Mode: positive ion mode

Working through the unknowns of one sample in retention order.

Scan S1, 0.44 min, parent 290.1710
Main peaks (>10%): [60.0448 [C2H6NO+]	72.0811 [C4H10N+]	74.0603 [C3H8NO+]	86.0966 [C5H12N+]	100.0758 [C5H10NO+ (loss of C7H14N2O4)]	136.0619	145.0974 [C6H13N2O2+ (loss of C6H11NO3)]	152.0569	173.0923 [C7H13N2O3+ (loss of C5H11NO2)]	177.0873 [C6H13N2O4+ (loss of C6H11NO)]]
Call: Likely formula C12H23N3O5 ([M+H]+, ion C12H24N3O5+). This scan alone may not settle the call.
Possible structures for C12H23N3O5 [M+H]+ (probability): Leu-Ala-Ser, CC(C)CC(N)C(=O)NC(C)C(=O)NC(CO)C(=O)O: 0.23 | Ile-Ala-Ser, CCC(C)C(N)C(=O)NC(C)C(=O)NC(CO)C(=O)O: 0.05 | other: 0.72

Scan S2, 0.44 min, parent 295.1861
Main peaks (>10%): [84.0446 [C4H6NO+]	84.0810 [C5H10N+]	86.0966 [C5H12N+]	88.0395 [C3H6NO2+]	120.0808 [C8H10N+ (loss of C4H17NO6)]	126.0551 [C6H8NO2+ (loss of C6H19NO4)]	138.0551 [C7H8NO2+ (loss of C5H19NO4)]	144.0658 [C6H10NO3+ (loss of C6H17NO3)]	186.0763	204.0870]
Call: Likely formula C12H23NO6 ([M+NH4]+, ion C12H27N2O6+). Likely class: Organooxygen compounds.
Possible structures for C12H23NO6 [M+NH4]+ (probability): CCC(C)OC1OC(CO)C(O)C(O)C1NC(C)=O: 0.09 | CCCCOC1OC(CO)C(O)C(O)C1NC(C)=O: 0.09 | tert-Butyl 2-acetamido-2-deoxy-b-glucopyranoside, CC(=O)NC1C(OC(C)(C)C)OC(CO)C(O)C1O: 0.09 | other: 0.73

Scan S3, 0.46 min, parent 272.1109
Main peaks (>10%): [70.0655 [C4H8N+]	72.0811 [C4H10N+]	84.0809 [C5H10N+ (loss of C5H9NaO6)]	86.0966 [C5H12N+ (loss of C5H7NaO6)]	114.0662	116.0706 [C5H10NO2+ (loss of C5H9NaO4)]	127.0867	155.0818	175.1192	272.1102 [C10H19NNaO6+ precursor]]
Call: Ion formula probably C10H19NNaO6+. This ion alone may not settle the call.

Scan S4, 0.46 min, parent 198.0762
Main peaks (>10%): [70.0654 [C4H8N+ pyrrolinium (proline/pyrrolidine immonium)]	84.0810 [C5H10N+ (loss of C4H2O4)]	124.0756 [C7H10NO+ (loss of C2H2O3)]	152.0705 [C8H10NO2+ (loss of CH2O2)]	170.0813 [C8H12NO3+ (loss of CO)]	198.0759 [C9H12NO4+ precursor]]
Other peaks (<10%): [72.0810	110.0712	179.1302	180.0655 [C9H10NO3+ (loss of H2O)]]
Call: [M+H-H2O]+ of C9H13NO5, probably Succinyl-L-proline, O=C(O)CCC(=O)N1CCCC1C(=O)O.
Possible structures for C9H13NO5 [M+H-H2O]+ (probability): Succinyl-L-proline, O=C(O)CCC(=O)N1CCCC1C(=O)O: 0.79 | other: 0.21

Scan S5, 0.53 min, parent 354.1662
Main peaks (>10%): [70.0655 [C4H8N+]	74.0603 [C3H8NO+]	84.0808 [C5H10N+]	120.0443 [C7H6NO+]	136.0756 [C8H10NO+]	145.0970 [C6H13N2O2+]	164.0703 [C9H10NO2+ (loss of C7H14N2O4)]	173.0922 [C7H13N2O3+ (loss of C9H11NO3)]	182.0811 [C9H12NO3+ (loss of C7H12N2O3)]	354.1624 [C16H24N3O6+ precursor]]
Call: Tentatively Ala-Thr-Tyr, CC(N)C(=O)NC(C(=O)NC(Cc1ccc(O)cc1)C(=O)O)C(C)O or a related isomer (C16H23N3O6, [M+H]+).
Possible structures for C16H23N3O6 [M+H]+ (probability): Thr-Ala-Tyr, CC(NC(=O)C(N)C(C)O)C(=O)NC(Cc1ccc(O)cc1)C(=O)O: 0.11 | Ala-Thr-Tyr, CC(N)C(=O)NC(C(=O)NC(Cc1ccc(O)cc1)C(=O)O)C(C)O: 0.09 | other: 0.80

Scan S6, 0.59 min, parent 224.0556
Main peaks (>10%): [84.0808	108.0444 [C6H6NO+ (loss of C4H4O4)]	120.0808	155.9749	177.9570	178.0499 [C9H8NO3+ (loss of CH2O2)]	178.0863	200.9722	206.0447 [C10H8NO4+ (loss of H2O)]]
Other peaks (<10%): [172.9534]
Call: Ion formula probably C10H10NO5+.

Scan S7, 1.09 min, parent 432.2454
Main peaks (>10%): [70.0655 [C4H8N+]	72.0811 [C4H10N+]	86.0965 [C5H12N+]	132.1022 [C6H14NO2+]	133.0607 [C4H9N2O3+]	173.1289 [C8H17N2O2+]	201.1234 [C9H17N2O3+]	232.1301 [C9H18N3O4+]]
Other peaks (<10%): [187.1102	326.0521]
Call: Likely formula C18H33N5O7 ([M+H]+, ion C18H34N5O7+). This scan alone may not settle the call.

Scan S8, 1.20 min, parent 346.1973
Main peaks (>10%): [70.0654 [C4H8N+]	72.0810 [C4H10N+]	86.0964 [C5H12N+]	102.0551 [C4H8NO2+]	169.1342 [C9H17N2O+ (loss of C6H11NO5)]	183.1127 [C9H15N2O2+ (loss of C6H13NO4)]	201.1230 [C9H17N2O3+ (loss of C6H11NO3)]	229.1185 [C10H17N2O4+ (loss of C5H11NO2)]]
Other peaks (<10%): [118.0869 [C5H12NO2+]	304.1306]
Call: Likely formula C15H27N3O6 ([M+H]+, ion C15H28N3O6+).
Possible structures for C15H27N3O6 [M+H]+ (probability): Val-Glu-Val, CC(C)C(N)C(=O)NC(CCC(=O)O)C(=O)NC(C(=O)O)C(C)C: 0.28 | Glu-Val-Val, CC(C)C(NC(=O)C(NC(=O)C(N)CCC(=O)O)C(C)C)C(=O)O: 0.10 | other: 0.62

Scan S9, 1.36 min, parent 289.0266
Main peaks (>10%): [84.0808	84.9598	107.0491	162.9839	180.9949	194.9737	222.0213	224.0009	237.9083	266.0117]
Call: Reads as inorganic or metal-containing ion.

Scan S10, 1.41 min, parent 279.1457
Main peaks (>10%): [114.0663 [C4H8N3O+ (loss of C9H11NO2)]	256.0560]
Other peaks (<10%): [70.0655	72.0812	84.0808 [C5H10N+ (loss of C8H9N3O3)]	86.0965 [C5H12N+ (loss of C8H7N3O3)]	107.0484	149.0231	149.0741	279.1443 [C13H19N4O3+ precursor]]
Call: Ion formula probably C13H19N4O3+.

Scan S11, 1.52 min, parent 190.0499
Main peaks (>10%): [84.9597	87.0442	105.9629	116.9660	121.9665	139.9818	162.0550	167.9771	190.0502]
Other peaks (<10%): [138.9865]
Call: [M+H]+ of C10H7NO3, probably Kynurenic acid, O=C(O)c1cc(=O)c2ccccc2[nH]1. Much of the strong signal is not assigned to this ion.

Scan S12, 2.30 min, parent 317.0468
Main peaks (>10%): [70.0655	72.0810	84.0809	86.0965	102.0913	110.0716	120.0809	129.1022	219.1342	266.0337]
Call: By mass alone: 86.0965 C5H12N+, 84.0809 C5H10N+, 72.0810 C4H10N+, 70.0655 C4H8N+. No formula scored well. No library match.

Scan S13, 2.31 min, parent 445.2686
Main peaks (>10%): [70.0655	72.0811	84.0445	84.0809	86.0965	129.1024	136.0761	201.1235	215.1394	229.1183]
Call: By mass alone: 136.0761 C8H10NO+, 129.1024 C6H13N2O+, 86.0965 C5H12N+, 84.0809 C5H10N+, 84.0445 C4H6NO+, 72.0811 C4H10N+, 70.0655 C4H8N+. Ranked ion formulas (unconfirmed): C25H37N2O5+ 0.23. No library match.

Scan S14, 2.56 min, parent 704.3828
Main peaks (>10%): [70.0655 [C4H8N+]	72.0811 [C4H10N+]	74.0603 [C3H8NO+]	86.0967 [C5H12N+]	161.0928 [C6H13N2O3+]	171.0766 [C7H11N2O3+]	183.1494 [C10H19N2O+]	189.0874 [C7H13N2O4+]	211.1444 [C11H19N2O2+]	328.2237]
Call: Ion formula probably C30H54N7O12+.

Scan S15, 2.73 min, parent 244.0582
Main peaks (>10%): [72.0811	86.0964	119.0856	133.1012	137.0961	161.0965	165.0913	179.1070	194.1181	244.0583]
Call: The ion is C11H11NNaO4+. This ion alone may not settle the call. Much of the strong signal is not assigned to this ion.

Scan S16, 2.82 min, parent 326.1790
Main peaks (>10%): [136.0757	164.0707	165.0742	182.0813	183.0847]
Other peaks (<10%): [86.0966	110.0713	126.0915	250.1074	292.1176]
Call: Ranked ion formulas (unconfirmed): C17H28NO3S+ 0.64. The first would be C17H27NO3S as [M+H]+. If C17H28NO3S+: assigned ions: 182.0813 C9H12NO3+, 164.0707 C9H10NO2+, 136.0757 C8H10NO+, 126.0915 C7H12NO+, 86.0966 C5H12N+. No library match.

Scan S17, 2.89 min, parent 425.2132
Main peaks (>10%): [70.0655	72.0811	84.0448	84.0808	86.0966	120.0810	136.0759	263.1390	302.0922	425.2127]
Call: By mass alone: 136.0759 C8H10NO+, 120.0810 C8H10N+, 86.0966 C5H12N+, 84.0808 C5H10N+, 84.0448 C4H6NO+, 72.0811 C4H10N+, 70.0655 C4H8N+. Ranked ion formulas (unconfirmed): C17H33N2O10+ 0.48. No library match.

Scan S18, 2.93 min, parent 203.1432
Main peaks (>10%): [119.0856 [C9H11+ (loss of C5H8O)]	159.1170 [C12H15+ (loss of C2H4O)]	203.1430 [C14H19O+ precursor]]
Other peaks (<10%): [84.9599	139.9822	149.0722	158.0779	160.1205	172.0754	181.0809]
Call: The ion is C14H19O+. This scan alone may not settle the call.

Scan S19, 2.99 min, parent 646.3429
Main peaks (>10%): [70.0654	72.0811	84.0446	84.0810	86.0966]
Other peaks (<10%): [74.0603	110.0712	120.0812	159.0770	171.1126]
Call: By mass alone: 120.0812 C8H10N+, 110.0712 C5H8N3+, 86.0966 C5H12N+, 84.0810 C5H10N+, 84.0446 C4H6NO+, 74.0603 C3H8NO+, 72.0811 C4H10N+, 70.0654 C4H8N+. No formula scored well. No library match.

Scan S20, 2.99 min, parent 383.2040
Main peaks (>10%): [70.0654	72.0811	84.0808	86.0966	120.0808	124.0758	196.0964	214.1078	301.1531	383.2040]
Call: By mass alone: 124.0758 C7H10NO+, 120.0808 C8H10N+, 86.0966 C5H12N+, 84.0808 C5H10N+, 72.0811 C4H10N+, 70.0654 C4H8N+. No formula scored well. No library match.

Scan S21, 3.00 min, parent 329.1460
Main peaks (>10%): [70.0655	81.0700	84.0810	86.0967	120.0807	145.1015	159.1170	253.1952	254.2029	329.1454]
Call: By mass alone: 159.1170 C12H15+, 145.1015 C11H13+, 120.0807 C8H10N+, 86.0967 C5H12N+, 84.0810 C5H10N+, 81.0700 C6H9+, 70.0655 C4H8N+. No formula scored well. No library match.

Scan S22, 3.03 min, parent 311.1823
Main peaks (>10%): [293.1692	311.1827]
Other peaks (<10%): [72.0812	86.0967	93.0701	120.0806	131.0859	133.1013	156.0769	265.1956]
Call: By mass alone: 156.0769 C6H10N3O2+, 133.1013 C10H13+, 131.0859 C10H11+, 120.0806 C8H10N+, 93.0701 C7H9+, 86.0967 C5H12N+, 72.0812 C4H10N+. No formula scored well. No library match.

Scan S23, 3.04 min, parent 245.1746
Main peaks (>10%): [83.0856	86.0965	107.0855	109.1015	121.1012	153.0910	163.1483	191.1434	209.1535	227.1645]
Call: Losses from the precursor: H2O to 227.1645, 2 H2O to 209.1535, 3 H2O to 191.1434. By mass alone: 109.1015 C8H13+, 86.0965 C5H12N+, 83.0856 C6H11+. No formula scored well. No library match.

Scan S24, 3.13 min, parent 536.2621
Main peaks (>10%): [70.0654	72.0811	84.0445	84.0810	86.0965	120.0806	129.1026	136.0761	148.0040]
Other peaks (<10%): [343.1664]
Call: By mass alone: 136.0761 C8H10NO+, 129.1026 C6H13N2O+, 120.0806 C8H10N+, 86.0965 C5H12N+, 84.0810 C5H10N+, 84.0445 C4H6NO+, 72.0811 C4H10N+, 70.0654 C4H8N+. No formula scored well. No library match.

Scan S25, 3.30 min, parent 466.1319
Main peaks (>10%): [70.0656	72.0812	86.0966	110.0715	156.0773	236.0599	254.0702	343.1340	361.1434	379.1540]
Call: By mass alone: 86.0966 C5H12N+, 72.0812 C4H10N+, 70.0656 C4H8N+. Ranked ion formulas (unconfirmed): C17H28N3O8S2+ 0.09. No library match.

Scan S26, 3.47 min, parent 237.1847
Main peaks (>10%): [67.0545 [C5H7+ (loss of C10H18O2)]	69.0703 [C5H9+ (loss of C10H16O2)]	81.0702 [C6H9+ (loss of C9H16O2)]	95.0856 [C7H11+ (loss of C8H14O2)]	97.1014 [C7H13+ (loss of C8H12O2)]	107.0855 [C8H11+ (loss of C7H14O2)]	109.1014 [C8H13+ (loss of C7H12O2)]	121.1011 [C9H13+ (loss of C6H12O2)]	123.1169 [C9H15+ (loss of C6H10O2)]	237.1853 [C15H25O2+ precursor]]
Call: Likely formula C15H24O2 ([M+H]+, ion C15H25O2+).
Possible structures for C15H24O2 [M+H]+ (probability): farnesoic acid, CC(C)=CCCC(C)=CCCC(C)=CC(=O)O: 0.10 | CC1=C(CC2CC(=O)OC2C)C(C)(C)CCC1: 0.03 | 3,5,6,10-tetramethylundeca-2,4,9-trienoic acid, CC(C)=CCCC(C)C(C)=CC(C)=CC(=O)O: 0.03 | other: 0.84

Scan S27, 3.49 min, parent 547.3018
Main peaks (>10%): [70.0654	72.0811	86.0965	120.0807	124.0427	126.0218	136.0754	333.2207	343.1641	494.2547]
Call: By mass alone: 120.0807 C8H10N+, 86.0965 C5H12N+, 72.0811 C4H10N+, 70.0654 C4H8N+. No formula scored well. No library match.

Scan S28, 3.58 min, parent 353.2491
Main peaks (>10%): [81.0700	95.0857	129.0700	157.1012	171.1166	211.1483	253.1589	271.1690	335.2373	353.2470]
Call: By mass alone: 171.1166 C13H15+, 157.1012 C12H13+, 129.0700 C10H9+, 95.0857 C7H11+, 81.0700 C6H9+. No formula scored well. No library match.

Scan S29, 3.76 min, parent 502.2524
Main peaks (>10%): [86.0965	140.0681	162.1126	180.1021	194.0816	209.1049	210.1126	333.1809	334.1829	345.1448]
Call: By mass alone: 162.1126 C7H16NO3+, 86.0965 C5H12N+. No formula scored well. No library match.

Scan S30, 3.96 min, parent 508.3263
Main peaks (>10%): [89.0597	133.0856	162.0915 [C10H12NO+]	180.1018 [C10H14NO2+]	206.0813 [C11H12NO3+]	481.2487	508.3282 [C28H46NO7+ precursor]]
Other peaks (<10%): [73.0286 [C3H5O2+]	86.0963 [C5H12N+]	107.0859 [C8H11+]]
Call: Ion formula probably C28H46NO7+.

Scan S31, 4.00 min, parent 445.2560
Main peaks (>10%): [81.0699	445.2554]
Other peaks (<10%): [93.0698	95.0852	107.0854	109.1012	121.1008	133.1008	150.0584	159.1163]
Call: By mass alone: 159.1163 C12H15+, 133.1008 C10H13+, 121.1008 C9H13+, 109.1012 C8H13+, 107.0854 C8H11+, 95.0852 C7H11+, 93.0698 C7H9+, 81.0699 C6H9+. No formula scored well. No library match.

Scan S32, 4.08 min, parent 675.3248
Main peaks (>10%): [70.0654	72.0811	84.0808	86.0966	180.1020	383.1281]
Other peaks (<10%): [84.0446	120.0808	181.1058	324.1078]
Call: By mass alone: 120.0808 C8H10N+, 86.0966 C5H12N+, 84.0808 C5H10N+, 84.0446 C4H6NO+, 72.0811 C4H10N+, 70.0654 C4H8N+. No formula scored well. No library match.

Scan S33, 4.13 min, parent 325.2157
Main peaks (>10%): [169.1013 [C13H13+ (loss of C9H16O2)]	180.1024	183.1171 [C14H15+ (loss of C8H14O2)]	217.1225 [C14H17O2+ (loss of C8H12)]	243.1379 [C16H19O2+ (loss of C6H10)]	251.1793 [C19H23+ (loss of C3H6O2)]	252.1838	257.1531 [C17H21O2+ (loss of C5H8)]	269.1542 [C18H21O2+ (loss of C4H8)]	325.2174 [C22H29O2+ precursor]]
Call: Likely formula C22H32O4 ([M+H-2H2O]+, ion C22H29O2+).
Possible structures for C22H32O4 [M+H-2H2O]+ (probability): CCOC(=O)C1(C)CCCC2(C)c3ccc(C(C)(C)O)cc3C(O)CC12 (in silico): 0.13 | other: 0.87

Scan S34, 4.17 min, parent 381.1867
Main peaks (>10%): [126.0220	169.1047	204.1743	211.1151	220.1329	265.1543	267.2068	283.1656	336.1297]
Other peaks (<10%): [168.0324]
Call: Losses from the precursor: C2H7N to 336.1297. No formula scored well. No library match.
